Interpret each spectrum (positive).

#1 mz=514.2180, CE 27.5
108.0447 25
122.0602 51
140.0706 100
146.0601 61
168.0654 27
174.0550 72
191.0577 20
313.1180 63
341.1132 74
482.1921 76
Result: Neutral losses: CH4O to 482.1921. Fragments: 482.1921 C25H28N3O7+, 140.0706 C7H10NO2+. Ion formula probably C26H32N3O8+.

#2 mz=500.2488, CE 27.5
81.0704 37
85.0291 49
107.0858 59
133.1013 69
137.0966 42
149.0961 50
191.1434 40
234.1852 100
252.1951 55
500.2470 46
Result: Fragment formulas: 234.1852 C15H24NO+, 133.1013 C10H13+, 107.0858 C8H11+. Ion formula probably C24H38NO10+.

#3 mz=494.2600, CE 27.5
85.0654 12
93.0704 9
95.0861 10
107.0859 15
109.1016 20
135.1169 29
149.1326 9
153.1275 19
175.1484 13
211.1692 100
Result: Fragments: 211.1692 C13H23O2+, 175.1484 C13H19+, 153.1275 C10H17O+, 135.1169 C10H15+, 109.1016 C8H13+, 107.0859 C8H11+. Ion C22H40NO11+, likely [M+NH4]+ of C22H36O11; structure open.

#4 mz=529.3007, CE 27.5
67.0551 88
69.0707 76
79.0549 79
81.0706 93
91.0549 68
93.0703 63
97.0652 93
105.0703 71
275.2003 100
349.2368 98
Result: Fragments with one fitting formula: 105.0703 C8H9+, 97.0652 C6H9O+, 93.0703 C7H9+.

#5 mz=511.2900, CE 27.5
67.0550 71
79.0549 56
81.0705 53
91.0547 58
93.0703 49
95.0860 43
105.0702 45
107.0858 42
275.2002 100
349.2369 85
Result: Neutral losses: C6H10O5 to 349.2369. Ion formula probably C27H43O9+.

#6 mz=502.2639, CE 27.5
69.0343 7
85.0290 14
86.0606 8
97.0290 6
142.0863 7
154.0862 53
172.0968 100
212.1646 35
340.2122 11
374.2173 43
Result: Neutral losses: C6H10O5 to 340.2122. Formula candidates: C24H40NO10+ (84% of fragment height). Under C24H40NO10+: assigned ions: 374.2173 C18H32NO7+, 340.2122 C18H30NO5+, 212.1646 C12H22NO2+, 172.0968 C8H14NO3+, 154.0862 C8H12NO2+, 85.0290 C4H5O2+.

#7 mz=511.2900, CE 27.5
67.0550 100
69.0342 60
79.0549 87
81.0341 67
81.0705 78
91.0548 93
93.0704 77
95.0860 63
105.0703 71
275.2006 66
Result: Ion formula probably C27H43O9+.

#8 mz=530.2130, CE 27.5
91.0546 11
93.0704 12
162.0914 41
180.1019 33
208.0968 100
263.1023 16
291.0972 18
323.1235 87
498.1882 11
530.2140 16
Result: Neutral losses: CH4O to 498.1882. Fragments with one fitting formula: 93.0704 C7H9+, 91.0546 C7H7+. Formula candidates: C26H32N3O9+ (97% of fragment height). The first would be C26H31N3O9 as [M+H]+.

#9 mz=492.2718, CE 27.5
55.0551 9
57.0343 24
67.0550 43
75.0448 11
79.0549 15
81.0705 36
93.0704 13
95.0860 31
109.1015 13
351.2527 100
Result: Neutral losses: C2H8NO4P to 351.2527. Ion formula probably C23H43NO8P+. Likely class: Glycerophospholipids.

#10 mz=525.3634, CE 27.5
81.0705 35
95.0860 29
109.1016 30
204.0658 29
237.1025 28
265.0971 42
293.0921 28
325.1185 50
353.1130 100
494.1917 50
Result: Fragments with one fitting formula: 109.1016 C8H13+, 95.0860 C7H11+.

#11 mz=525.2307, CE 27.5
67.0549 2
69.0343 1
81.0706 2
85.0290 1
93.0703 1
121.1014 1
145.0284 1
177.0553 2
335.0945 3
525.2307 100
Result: Fragments with one fitting formula: 121.1014 C9H13+, 93.0703 C7H9+, 85.0290 C4H5O2+.

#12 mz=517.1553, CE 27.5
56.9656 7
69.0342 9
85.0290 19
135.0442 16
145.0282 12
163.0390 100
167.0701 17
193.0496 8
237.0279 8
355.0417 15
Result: Tentatively O=C(C=Cc1ccc(OC2OC(CO)C(O)C(O)C2O)c(O)c1)OC1CC(O)(C(=O)O)CC(O)C1O or a related isomer (C22H28O14, [M+H]+).
Possible structures for C22H28O14 [M+H]+ (probability): O=C(C=Cc1ccc(OC2OC(CO)C(O)C(O)C2O)c(O)c1)OC1CC(O)(C(=O)O)CC(O)C1O 0.12 | 4-O-(4-O-glucopyranosylcaffeoyl)quinic acid, O=C(C=Cc1ccc(OC2OC(CO)C(O)C(O)C2O)c(O)c1)OC1C(O)CC(O)(C(=O)O)CC1O 0.06 | something else 0.82

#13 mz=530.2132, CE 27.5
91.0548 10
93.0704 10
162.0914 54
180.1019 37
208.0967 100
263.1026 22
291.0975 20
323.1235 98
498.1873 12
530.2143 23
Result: Neutral losses: CH4O to 498.1873. Formula candidates: C26H32N3O9+ (96% of fragment height). The first would be C26H31N3O9 as [M+H]+. Under C26H32N3O9+: assigned ions: 323.1235 C15H19N2O6+, 208.0967 C11H14NO3+, 162.0914 C10H12NO+.

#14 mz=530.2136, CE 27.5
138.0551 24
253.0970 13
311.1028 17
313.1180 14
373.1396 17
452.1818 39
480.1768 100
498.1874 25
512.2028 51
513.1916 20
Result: Neutral losses: CH4O to 498.1874. Fragments with one fitting formula: 138.0551 C7H8NO2+. Formula candidates: C26H32N3O9+ (87% of fragment height).

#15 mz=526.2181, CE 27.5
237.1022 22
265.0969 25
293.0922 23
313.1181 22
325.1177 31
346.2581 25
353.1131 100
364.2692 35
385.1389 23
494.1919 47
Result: Neutral losses: CH4O to 494.1919.

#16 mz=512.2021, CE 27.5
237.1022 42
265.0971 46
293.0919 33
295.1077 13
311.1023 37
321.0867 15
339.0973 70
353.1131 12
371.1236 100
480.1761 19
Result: Neutral losses: CH4O to 480.1761. Formula candidates: C26H30N3O8+ (94% of fragment height).

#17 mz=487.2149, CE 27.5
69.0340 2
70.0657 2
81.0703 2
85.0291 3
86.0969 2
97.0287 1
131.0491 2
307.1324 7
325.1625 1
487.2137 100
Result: Neutral losses: C6H10O5 to 325.1625. Fragments with one fitting formula: 86.0969 C5H12N+, 81.0703 C6H9+, 70.0657 C4H8N+. Often a marker: 86.0969 (leucine or isoleucine immonium), 70.0657 (proline immonium); isomers are possible.

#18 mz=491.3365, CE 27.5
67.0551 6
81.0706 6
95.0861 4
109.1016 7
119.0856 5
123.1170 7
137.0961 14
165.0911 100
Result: Peaks explained: 165.0911 C10H13O2+, 137.0961 C9H13O+, 123.1170 C9H15+, 109.1016 C8H13+. Ion formula probably C29H47O6+. Likely class: Prenol lipids.

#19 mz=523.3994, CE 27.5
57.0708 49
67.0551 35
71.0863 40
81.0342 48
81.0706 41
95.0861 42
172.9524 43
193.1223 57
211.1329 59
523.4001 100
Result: Ion formula probably C31H55O6+.

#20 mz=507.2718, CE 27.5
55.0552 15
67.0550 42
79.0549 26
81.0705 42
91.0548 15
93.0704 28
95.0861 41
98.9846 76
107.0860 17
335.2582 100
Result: Fragments: 335.2582 C21H35O3+, 98.9846 H4O4P+. Likely the lipid LPG 18:3 (C24H43O9P, [M+H]+).

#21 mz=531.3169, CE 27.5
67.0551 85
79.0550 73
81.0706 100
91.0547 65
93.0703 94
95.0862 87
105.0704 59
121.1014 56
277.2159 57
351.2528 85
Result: Main product ions: 351.2528 C21H35O4+, 95.0862 C7H11+, 93.0703 C7H9+, 81.0706 C6H9+, 79.0550 C6H7+, 67.0551 C5H7+. Tentatively the lipid MGMG 18:3;O (C27H46O10, [M+H]+).

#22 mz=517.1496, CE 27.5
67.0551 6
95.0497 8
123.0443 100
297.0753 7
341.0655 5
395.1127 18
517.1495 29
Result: Ion formula probably C29H25O9+.

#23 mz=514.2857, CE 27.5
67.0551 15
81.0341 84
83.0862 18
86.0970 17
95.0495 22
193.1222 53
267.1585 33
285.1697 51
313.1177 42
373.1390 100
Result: Ion C22H44NO12+, likely [M+NH4]+ of C22H40O12; structure open.

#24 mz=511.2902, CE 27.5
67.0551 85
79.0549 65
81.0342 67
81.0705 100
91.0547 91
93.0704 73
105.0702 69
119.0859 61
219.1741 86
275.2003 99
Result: Ion formula probably C27H43O9+.

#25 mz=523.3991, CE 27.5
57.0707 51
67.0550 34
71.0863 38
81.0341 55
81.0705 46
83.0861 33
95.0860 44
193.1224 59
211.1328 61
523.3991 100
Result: Ion formula probably C31H55O6+.

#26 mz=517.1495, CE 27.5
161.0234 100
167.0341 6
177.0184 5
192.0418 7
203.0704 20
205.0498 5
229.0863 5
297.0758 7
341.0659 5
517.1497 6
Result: Formula candidates: C29H25O9+ (94% of fragment height).

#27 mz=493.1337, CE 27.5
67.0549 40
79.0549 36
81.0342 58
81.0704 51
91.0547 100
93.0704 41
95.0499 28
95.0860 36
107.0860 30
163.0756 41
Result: Fragments with one fitting formula: 93.0704 C7H9+, 91.0547 C7H7+, 81.0704 C6H9+. Often a marker: 91.0547 (benzyl or tropylium); isomers are possible.

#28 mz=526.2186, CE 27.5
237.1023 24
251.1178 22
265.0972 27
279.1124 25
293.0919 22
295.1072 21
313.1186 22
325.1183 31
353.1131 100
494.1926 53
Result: Neutral losses: CH4O to 494.1926.

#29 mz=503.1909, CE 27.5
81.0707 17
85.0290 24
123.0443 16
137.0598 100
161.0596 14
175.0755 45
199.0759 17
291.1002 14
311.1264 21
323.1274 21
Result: Neutral losses: C6H12O6 to 323.1274. Tentatively Dehydrodiconiferyl alcohol 4-O-beta-D-glucopyranoside, COc1cc(C2Oc3c(OC)cc(C=CCO)cc3C2CO)ccc1OC1OC(CO)C(O)C(O)C1O or a related isomer (C26H32O11, [M+H-H2O]+). Likely class: 2-arylbenzofuran flavonoids.
Possible structures for C26H32O11 [M+H-H2O]+ (probability): Dehydrodiconiferyl alcohol 4-O-beta-D-glucopyranoside, COc1cc(C2Oc3c(OC)cc(C=CCO)cc3C2CO)ccc1OC1OC(CO)C(O)C(O)C1O 0.62 | COc1cc(C2Oc3c(OC)cc(C=CCOC4OC(CO)C(O)C(O)C4O)cc3C2CO)ccc1O 0.04 | COc1cc(C2Oc3c(OC)cc(C=CCO)cc3C2COC2OC(CO)C(O)C(O)C2O)ccc1O 0.04 | something else 0.30

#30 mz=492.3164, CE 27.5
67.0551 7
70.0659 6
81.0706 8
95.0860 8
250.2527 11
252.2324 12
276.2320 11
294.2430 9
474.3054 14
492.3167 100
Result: Ion C24H46NO9+, likely [M+H]+ of C24H45NO9; structure open.

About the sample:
Species named by the depositors: Morus alba
Instrument: Q Exactive
Dataset: Reference metabolome of Morus alba, several tissues, redundant spectra removed
